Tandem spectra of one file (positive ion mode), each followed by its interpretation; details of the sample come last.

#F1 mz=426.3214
358.1506 / 999
271.1546 / 836 C14H23O5+
89.0598 / 355
121.0649 / 348 C8H9O+
165.0912 / 309 C10H13O2+
97.0649 / 287 C6H9O+
95.0857 / 234 C7H11+
123.0416 / 229
123.0804 / 166
109.1012 / 164 C8H13+
133.0858 / 147
209.1171 / 136 C12H17O3+
83.0859 / 125 C6H11+
237.1106 / 125
238.1131 / 123
113.0596 / 118 C6H9O2+
119.0856 / 115 C9H11+
115.0754 / 112 C6H11O2+
121.1014 / 111 C9H13+
99.0439 / 110 C5H7O2+
109.0648 / 107 C7H9O+
137.0577 / 105
296.1560 / 103
93.0699 / 102 C7H9+
320.2561 / 93
101.0595 / 91 C5H9O2+
81.0700 / 86 C6H9+
153.0907 / 84 C9H13O2+
271.1284 / 81
137.0961 / 79 C9H13O+
177.1113 / 78
99.0806 / 77 C6H11O+
105.0698 / 74 C8H9+
124.0455 / 73
159.1177 / 69 C12H15+
231.1731 / 69
-> The ion is C24H44NO5+. Another ion of the same compound would help confirm this. Eluted at 628 s.

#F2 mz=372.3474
283.2635 / 999 C18H35O2+ (C4H11NO lost)
372.3465 / 270 C22H46NO3+ (precursor)
109.1012 / 27
95.0857 / 23
-> [M]+ of C22H46NO3; a weak lead is 2-hexadecanoyloxyethyl-(2-hydroxyethyl)-dimethylazanium, CCCCCCCCCCCCCCCC(=O)OCC[N+](C)(C)CCO or something close to it. Eluted at 632 s.
Candidates for C22H46NO3 [M]+, with the chance of each: 2-hexadecanoyloxyethyl-(2-hydroxyethyl)-dimethylazanium, CCCCCCCCCCCCCCCC(=O)OCC[N+](C)(C)CCO (0.68); not listed (0.32)

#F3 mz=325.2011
293.1752 / 999 C17H25O4+ (CH4O lost)
275.1645 / 798 C17H23O3+ (CH6O2 lost)
325.2023 / 279 C18H29O5+ (precursor)
247.1696 / 154 C16H23O2+ (C2H6O3 lost)
219.1020 / 95
237.1102 / 68
265.1807 / 64 C16H25O3+ (C2H4O2 lost)
209.1174 / 62 C12H17O3+
177.0911 / 54 C11H13O2+
241.1436 / 52 C13H21O4+ (C5H8O lost)
191.1071 / 50 C12H15O2+
149.0964 / 39
267.1204 / 39
123.0418 / 36
123.0806 / 31
109.1014 / 29
137.0962 / 26
179.0681 / 22
95.0857 / 20
-> Tentative composition C18H29O5+. This spectrum alone may not be enough to confirm it. Eluted at 639 s.

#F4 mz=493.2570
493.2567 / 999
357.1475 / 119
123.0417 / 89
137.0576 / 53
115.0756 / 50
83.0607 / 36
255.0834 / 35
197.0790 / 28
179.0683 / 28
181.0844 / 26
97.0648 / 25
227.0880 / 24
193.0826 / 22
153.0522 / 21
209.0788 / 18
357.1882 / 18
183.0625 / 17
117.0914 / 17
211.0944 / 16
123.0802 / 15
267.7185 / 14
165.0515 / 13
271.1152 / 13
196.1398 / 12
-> The ion is C25H42KO7+. Another ion of the same compound would help confirm this. Eluted at 646 s.

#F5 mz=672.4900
117.0547 / 999 C5H9O3+
89.0598 / 372 C4H9O2+
133.0860 / 278 C6H13O3+
177.1125 / 103 C8H17O4+
161.0809 / 101 C7H13O4+
672.4897 / 84 C33H70NO12+ (precursor)
487.2737 / 46 C21H43O12+
123.0806 / 44
87.0444 / 41 C4H7O2+
97.0648 / 34
109.1015 / 33
249.1336 / 27
123.0414 / 26
123.1171 / 22
107.0855 / 21
368.3639 / 21
-> [M+NH4]+ of C33H66O12; a weak lead is CCCCCCCCCCCCOCCOCCOCCOCCOCCOCCOCCOCCOCCOCC(=O)OC or something close to it. Class: Carboxylic acids and derivatives. Eluted at 652 s.
Candidates for C33H66O12 [M+NH4]+, with the chance of each: CCCCCCCCCCCCOCCOCCOCCOCCOCCOCCOCCOCCOCCOCC(=O)OC (0.67); not listed (0.33)

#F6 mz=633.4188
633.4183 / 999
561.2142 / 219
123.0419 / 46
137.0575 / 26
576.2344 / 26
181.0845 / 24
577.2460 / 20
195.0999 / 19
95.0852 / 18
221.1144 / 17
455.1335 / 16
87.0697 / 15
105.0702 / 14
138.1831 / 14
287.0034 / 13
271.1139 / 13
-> The ion is C31H62NaO11+. Another ion of the same compound would help confirm this. Eluted at 653 s.

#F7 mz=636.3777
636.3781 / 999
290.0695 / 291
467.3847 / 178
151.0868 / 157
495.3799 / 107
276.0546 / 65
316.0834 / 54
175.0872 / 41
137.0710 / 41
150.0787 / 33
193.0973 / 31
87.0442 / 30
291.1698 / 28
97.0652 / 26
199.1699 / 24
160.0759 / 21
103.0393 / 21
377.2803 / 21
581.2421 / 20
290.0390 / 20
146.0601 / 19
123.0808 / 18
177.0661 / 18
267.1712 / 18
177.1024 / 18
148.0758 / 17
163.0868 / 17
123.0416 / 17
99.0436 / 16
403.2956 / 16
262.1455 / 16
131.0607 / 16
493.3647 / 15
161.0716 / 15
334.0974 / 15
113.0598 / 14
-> By mass alone: 151.0868 C8H11N2O+, 137.0710 C7H9N2O+, 131.0607 C8H7N2+, 103.0393 C4H7O3+, 97.0652 C6H9O+, 87.0442 C4H7O2+. Eluted at 661 s.

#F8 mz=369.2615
369.2605 / 999 C19H38NaO5+ (precursor)
123.0417 / 959 C5H8NaO2+
209.0785 / 927
237.1103 / 542
295.1516 / 356
137.0575 / 347 C6H10NaO2+
179.0681 / 321
181.0834 / 303 C8H14NaO3+
195.0992 / 289 C9H16NaO3+
123.0805 / 271
324.3257 / 260
109.1014 / 245 C8H13+
183.0626 / 216 C7H12NaO4+
197.0790 / 192 C8H14NaO4+
95.0859 / 172 C7H11+
251.1258 / 166
179.1055 / 148
99.0442 / 143 C5H7O2+
121.0625 / 129 C6H10NaO+
221.1156 / 124
97.0652 / 123 C6H9O+
311.1470 / 114
223.0950 / 114
177.0892 / 113
121.1014 / 101 C9H13+
137.0963 / 96 C9H13O+
135.0790 / 89 C7H12NaO+
123.1170 / 84 C9H15+
193.0834 / 84
281.1358 / 83
113.0596 / 81 C6H9O2+
165.0526 / 79
101.0600 / 79 C5H9O2+
253.1049 / 76
239.0895 / 72
125.0212 / 69 C4H6NaO3+
-> C19H38NaO5+; most likely C19H38O5 as [M+Na]+. No structure assigned. Another ion of the same compound would help confirm this. Eluted at 662 s.

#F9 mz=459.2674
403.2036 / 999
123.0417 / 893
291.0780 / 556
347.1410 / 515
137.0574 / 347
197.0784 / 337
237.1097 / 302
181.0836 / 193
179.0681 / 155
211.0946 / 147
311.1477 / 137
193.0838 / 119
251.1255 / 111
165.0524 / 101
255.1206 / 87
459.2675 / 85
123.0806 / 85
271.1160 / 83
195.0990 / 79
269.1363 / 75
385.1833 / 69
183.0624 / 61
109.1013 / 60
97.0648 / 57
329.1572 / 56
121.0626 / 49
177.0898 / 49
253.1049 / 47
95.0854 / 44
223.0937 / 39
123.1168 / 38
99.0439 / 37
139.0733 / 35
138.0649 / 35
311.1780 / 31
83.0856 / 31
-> Losses from the precursor: C4H8 to 403.2036. By mass alone: 109.1013 C8H13+, 97.0648 C6H9O+. Eluted at 682 s.

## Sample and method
Source given for the study: environmental samples
MS platform: Q Exactive
Extract: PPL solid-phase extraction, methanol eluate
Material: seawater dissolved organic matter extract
Setting: dark incubation experiment
Title: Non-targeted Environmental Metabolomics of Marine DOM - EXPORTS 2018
